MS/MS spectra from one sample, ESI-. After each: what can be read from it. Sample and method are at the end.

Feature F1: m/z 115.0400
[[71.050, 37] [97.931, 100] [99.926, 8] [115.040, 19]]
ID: Best ion formula, uncertain: C5H7O3-. The spectrum may be mixed. Observed at 1161 s. Energy setting: 40.

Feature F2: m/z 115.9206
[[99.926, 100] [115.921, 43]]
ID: Reads as inorganic or metal-containing ion. The spectrum may be mixed. Observed at 1162 s. Energy setting: 40.

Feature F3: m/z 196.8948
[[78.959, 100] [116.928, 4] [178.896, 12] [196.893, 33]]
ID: Reads as inorganic or metal-containing ion. The spectrum may be mixed. Observed at 1162 s. Energy setting: 40.

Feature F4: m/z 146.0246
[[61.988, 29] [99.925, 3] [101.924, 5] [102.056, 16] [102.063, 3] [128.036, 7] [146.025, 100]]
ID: Unassigned. Observed at 1162 s. Energy setting: 40.

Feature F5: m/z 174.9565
[[78.959, 44][O3P- metaphosphate] [156.946, 100][CH3O5P2- loss of H2O] [174.957, 26][CH5O6P2- (precursor)]]
ID: [M-H]- of CH6O6P2, probably Medronic acid, O=P(O)(O)CP(=O)(O)O. Likely class: Organic phosphonic acids and derivatives. Observed at 1162 s. Energy setting: 40.
Chance of each structure for CH6O6P2 [M-H]-: Medronic acid, O=P(O)(O)CP(=O)(O)O (0.81) | none of these (0.19)

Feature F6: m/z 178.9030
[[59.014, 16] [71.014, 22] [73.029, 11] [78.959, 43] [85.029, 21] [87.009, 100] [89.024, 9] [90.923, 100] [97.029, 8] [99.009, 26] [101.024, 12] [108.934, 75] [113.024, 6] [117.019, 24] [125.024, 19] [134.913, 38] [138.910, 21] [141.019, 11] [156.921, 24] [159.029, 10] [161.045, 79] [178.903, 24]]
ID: Losses from the precursor: CO2 to 134.913. The spectrum may be mixed. Observed at 1162 s. Energy setting: 40.

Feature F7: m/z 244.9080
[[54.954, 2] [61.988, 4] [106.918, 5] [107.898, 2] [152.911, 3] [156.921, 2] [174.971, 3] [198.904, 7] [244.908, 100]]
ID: Reads as inorganic or metal-containing ion. Observed at 1163 s. Energy setting: 40.

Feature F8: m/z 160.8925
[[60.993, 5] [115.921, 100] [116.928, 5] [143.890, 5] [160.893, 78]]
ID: Reads as inorganic or metal-containing ion. Observed at 1163 s. Energy setting: 40.

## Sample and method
Mass spectrometer: Thermo Q Exactive HF-X Orbitrap
Sample metadata: method: data-dependent MS/MS, negative mode; run type: pooled QC; chromatography: HILIC; SeQuant ZIC- pHILIC (150 x 2.1mm,5um); material: Brain
Data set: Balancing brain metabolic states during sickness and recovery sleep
